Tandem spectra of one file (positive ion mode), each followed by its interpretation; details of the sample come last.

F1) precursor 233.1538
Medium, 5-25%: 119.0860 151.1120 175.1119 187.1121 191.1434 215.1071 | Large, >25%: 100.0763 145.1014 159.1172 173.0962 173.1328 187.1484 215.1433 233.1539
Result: Fragment formulas: 215.1433 C15H19O+, 187.1484 C14H19+, 173.1328 C13H17+, 173.0962 C12H13O+, 159.1172 C12H15+, 145.1014 C11H13+. Ion formula C15H21O2+; adduct and structure open. Estimated probability 1.00. RT = 267 s

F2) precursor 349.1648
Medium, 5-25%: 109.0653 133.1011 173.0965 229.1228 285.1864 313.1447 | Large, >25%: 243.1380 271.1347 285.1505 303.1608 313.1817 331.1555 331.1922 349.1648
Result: Ion C19H25O6+, likely [M+H]+ of C19H24O6; structure open. Estimated probability 0.86. RT = 251 s

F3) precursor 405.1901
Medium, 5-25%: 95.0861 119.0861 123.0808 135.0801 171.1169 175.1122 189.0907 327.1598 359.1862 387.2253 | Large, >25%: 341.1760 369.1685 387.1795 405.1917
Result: Ion C22H29O7+, likely [M+H]+ of C22H28O7; structure open. Estimated probability 0.92. RT = 247 s

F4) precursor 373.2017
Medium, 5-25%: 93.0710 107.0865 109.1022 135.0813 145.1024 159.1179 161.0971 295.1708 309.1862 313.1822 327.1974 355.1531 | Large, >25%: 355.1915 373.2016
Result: Ion formula C22H29O5+; adduct and structure open. A better scan would help confirm this. Estimated probability 0.97. RT = 284 s

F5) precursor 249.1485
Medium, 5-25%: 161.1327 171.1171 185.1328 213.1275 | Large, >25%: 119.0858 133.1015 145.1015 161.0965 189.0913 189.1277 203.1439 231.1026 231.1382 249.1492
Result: Fragments: 231.1382 C15H19O2+, 203.1439 C14H19O+, 189.1277 C13H17O+. Ion C15H21O3+, likely [M+H]+ of C15H20O3; structure open. Likely class: Prenol lipids. Estimated probability 0.81. RT = 288 s

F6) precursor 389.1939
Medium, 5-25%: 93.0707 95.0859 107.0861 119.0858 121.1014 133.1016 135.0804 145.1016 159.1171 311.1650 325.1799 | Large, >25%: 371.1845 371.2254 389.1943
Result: Assigned ions: 371.1845 C20H28NaO5+, 135.0804 C9H11O+, 121.1014 C9H13+, 119.0858 C9H11+, 95.0859 C7H11+, 93.0707 C7H9+. Ion formula probably C20H30NaO6+. Estimated probability 0.83. RT = 287 s

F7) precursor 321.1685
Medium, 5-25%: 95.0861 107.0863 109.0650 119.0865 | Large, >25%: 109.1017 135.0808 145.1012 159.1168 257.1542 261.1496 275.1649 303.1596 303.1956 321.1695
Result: Ion C18H25O5+, likely [M+H]+ of C18H24O5; structure open. A better scan would help confirm this. Estimated probability 0.77. RT = 277 s

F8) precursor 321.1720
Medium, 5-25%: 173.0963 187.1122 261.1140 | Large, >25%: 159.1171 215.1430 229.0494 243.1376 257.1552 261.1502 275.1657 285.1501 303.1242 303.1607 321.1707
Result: Ion C18H25O5+, likely [M+H]+ of C18H24O5; structure open. Estimated probability 0.88. RT = 254 s

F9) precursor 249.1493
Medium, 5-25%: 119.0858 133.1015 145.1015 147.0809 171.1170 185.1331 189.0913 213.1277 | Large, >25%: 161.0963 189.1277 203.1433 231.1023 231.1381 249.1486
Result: Ion C15H21O3+, likely [M+H]+ of C15H20O3; structure open. Likely class: Prenol lipids. Estimated probability 0.81. RT = 268 s

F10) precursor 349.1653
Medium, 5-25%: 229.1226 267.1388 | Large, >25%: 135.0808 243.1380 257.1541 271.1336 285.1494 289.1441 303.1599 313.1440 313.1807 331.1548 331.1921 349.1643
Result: Assigned ions: 331.1548 C19H23O5+, 303.1599 C18H23O4+. Ion C19H25O6+, likely [M+H]+ of C19H24O6; structure open. Estimated probability 0.87. RT = 245 s

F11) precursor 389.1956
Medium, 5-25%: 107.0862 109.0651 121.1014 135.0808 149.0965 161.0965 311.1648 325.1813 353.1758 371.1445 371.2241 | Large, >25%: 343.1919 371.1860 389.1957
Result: Ion C22H29O6+, likely [M+H]+ of C22H28O6; structure open. Estimated probability 0.85. RT = 257 s.
Chance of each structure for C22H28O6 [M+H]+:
- Quassin, COC1=CC(C)C2CC3OC(=O)CC4C(C)=C(OC)C(=O)C(C2(C)C1=O)C34C 0.44
- COC1=CC(C)C2CC3OC(=O)C=C4C(C)C5OCOC5C(C43C)C2(C)C1=O 0.08
- COC1=CC(C)C2CC3OC(=O)CC4C(C)=C(CO)C(=O)C(C2(C)C1=O)C34C 0.05
- none of these 0.43

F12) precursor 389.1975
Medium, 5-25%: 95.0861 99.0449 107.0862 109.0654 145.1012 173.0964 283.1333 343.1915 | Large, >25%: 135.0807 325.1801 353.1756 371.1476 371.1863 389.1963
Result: Ion formula probably C22H29O6+. A better scan would help confirm this. Estimated probability 0.51. RT = 248 s.
Chance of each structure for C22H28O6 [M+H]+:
- Quassin, COC1=CC(C)C2CC3OC(=O)CC4C(C)=C(OC)C(=O)C(C2(C)C1=O)C34C 0.20
- COC1=CC(C)C2CC3OC(=O)C=C4C(C)C5OCOC5C(C43C)C2(C)C1=O 0.06
- Biscopyran, CC=C(OC)C(=O)C1OC2=C(C(C)=C1C)C(C)=C(C)C(C(=O)C(=CC)OC)O2 0.06
- COC1=CC(C)C2CC3OC(=O)CC4C(C)=C(CO)C(=O)C(C2(C)C1=O)C34C 0.03
- none of these 0.65

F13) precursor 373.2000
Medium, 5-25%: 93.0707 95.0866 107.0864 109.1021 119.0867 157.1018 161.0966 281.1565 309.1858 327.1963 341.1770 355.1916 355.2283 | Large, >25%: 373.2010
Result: Ion formula probably C22H29O5+. Likely class: Prenol lipids. Estimated probability 0.69. RT = 304 s

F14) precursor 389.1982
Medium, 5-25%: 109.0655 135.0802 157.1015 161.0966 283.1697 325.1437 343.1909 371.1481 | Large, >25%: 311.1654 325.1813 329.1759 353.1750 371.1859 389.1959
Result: Ion formula probably C22H29O6+. Estimated probability 0.77. RT = 255 s

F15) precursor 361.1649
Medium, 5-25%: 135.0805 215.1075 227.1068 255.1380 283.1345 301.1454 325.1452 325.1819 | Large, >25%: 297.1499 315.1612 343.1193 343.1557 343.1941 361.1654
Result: Ion C20H25O6+, likely [M+H]+ of C20H24O6; structure open. Estimated probability 0.83. RT = 244 s

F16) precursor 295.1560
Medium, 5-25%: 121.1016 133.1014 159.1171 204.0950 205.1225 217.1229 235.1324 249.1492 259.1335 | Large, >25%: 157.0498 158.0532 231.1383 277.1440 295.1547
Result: Ion formula probably C16H23O5+. Estimated probability 0.65. RT = 258 s

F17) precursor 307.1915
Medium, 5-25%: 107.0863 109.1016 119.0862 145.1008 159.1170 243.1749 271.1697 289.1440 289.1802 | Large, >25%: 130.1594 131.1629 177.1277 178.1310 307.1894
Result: By mass alone: 159.1170 C12H15+, 130.1594 C8H20N+, 119.0862 C9H11+, 109.1016 C8H13+, 107.0863 C8H11+. RT = 281 s

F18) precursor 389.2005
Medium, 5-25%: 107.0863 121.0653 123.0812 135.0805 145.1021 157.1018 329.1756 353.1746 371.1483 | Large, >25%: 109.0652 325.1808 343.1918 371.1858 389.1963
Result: By mass alone: 157.1018 C12H13+, 145.1021 C11H13+, 123.0812 C8H11O+, 109.0652 C7H9O+, 107.0863 C8H11+. RT = 252 s

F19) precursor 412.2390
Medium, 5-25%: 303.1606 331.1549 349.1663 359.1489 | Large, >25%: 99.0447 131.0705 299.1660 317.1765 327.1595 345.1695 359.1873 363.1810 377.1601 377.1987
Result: By mass alone: 131.0705 C6H11O3+, 99.0447 C5H7O2+. RT = 255 s

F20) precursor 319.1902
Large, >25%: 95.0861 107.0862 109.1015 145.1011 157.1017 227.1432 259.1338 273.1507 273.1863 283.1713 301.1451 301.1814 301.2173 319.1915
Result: Assigned ions: 301.1814 C19H25O3+, 273.1863 C18H25O2+, 95.0861 C7H11+. Ion formula C19H27O4+; adduct and structure open. Estimated probability 1.00. RT = 287 s

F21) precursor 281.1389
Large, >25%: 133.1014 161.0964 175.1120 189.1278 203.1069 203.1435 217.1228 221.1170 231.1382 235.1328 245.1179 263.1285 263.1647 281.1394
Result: Ion formula C15H21O5+; adduct and structure open. Estimated probability 1.00. RT = 247 s

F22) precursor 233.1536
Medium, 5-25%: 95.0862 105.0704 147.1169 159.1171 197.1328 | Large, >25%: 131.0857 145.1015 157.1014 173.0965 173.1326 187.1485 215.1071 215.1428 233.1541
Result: Peaks explained: 187.1485 C14H19+, 173.0965 C12H13O+, 145.1015 C11H13+. Ion formula C15H21O2+; adduct and structure open. Estimated probability 1.00. RT = 298 s

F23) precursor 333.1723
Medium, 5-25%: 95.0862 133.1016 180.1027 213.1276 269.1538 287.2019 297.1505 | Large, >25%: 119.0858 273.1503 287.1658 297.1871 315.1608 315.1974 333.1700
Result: By mass alone: 133.1016 C10H13+, 119.0858 C9H11+, 95.0862 C7H11+. RT = 273 s

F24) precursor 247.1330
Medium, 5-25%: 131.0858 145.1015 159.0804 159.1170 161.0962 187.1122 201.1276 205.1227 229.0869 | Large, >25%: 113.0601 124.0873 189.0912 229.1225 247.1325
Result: Ion formula C15H19O3+; adduct and structure open. Estimated probability 1.00. RT = 243 s

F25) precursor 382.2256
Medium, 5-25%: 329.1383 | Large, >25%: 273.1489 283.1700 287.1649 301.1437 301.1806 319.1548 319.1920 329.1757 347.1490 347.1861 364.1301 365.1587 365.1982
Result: No confident match or formula. RT = 268 s

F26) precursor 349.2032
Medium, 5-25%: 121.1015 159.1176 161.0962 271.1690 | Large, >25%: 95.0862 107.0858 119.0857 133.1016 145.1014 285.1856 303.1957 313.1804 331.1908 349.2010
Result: Ion C20H29O5+, likely [M+H]+ of C20H28O5; structure open. Estimated probability 0.88. RT = 286 s

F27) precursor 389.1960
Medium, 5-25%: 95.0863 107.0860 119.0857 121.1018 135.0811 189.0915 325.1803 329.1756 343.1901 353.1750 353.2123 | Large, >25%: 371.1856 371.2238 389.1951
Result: Ion C22H29O6+, likely [M+H]+ of C22H28O6; structure open. Estimated probability 0.77. RT = 272 s

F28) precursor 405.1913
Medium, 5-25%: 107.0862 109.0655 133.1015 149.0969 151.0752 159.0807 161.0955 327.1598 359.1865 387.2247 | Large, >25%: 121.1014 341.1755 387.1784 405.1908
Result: Peaks explained: 359.1865 C21H27O5+, 341.1755 C21H25O4+, 151.0752 C9H11O2+, 121.1014 C9H13+. Ion C22H29O7+, likely [M+H]+ of C22H28O7; structure open. Estimated probability 0.84. RT = 256 s

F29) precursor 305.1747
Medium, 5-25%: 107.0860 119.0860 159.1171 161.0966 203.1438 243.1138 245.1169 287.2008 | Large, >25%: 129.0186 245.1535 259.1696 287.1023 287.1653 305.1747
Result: Fragment formulas: 287.1653 C18H23O3+, 259.1696 C17H23O2+, 245.1535 C16H21O2+, 129.0186 C5H5O4+. Ion formula C18H25O4+; adduct and structure open. Estimated probability 1.00. RT = 285 s

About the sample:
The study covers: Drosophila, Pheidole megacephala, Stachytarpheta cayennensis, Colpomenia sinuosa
Mass spectrometer: Q Exactive
Preparation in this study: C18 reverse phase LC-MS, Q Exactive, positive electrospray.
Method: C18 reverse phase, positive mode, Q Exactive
Material: seawater dissolved organic matter
Latitude and longitude as deposited: 21.63 N, 158.05 W
Extract: methanol (100%)
Title: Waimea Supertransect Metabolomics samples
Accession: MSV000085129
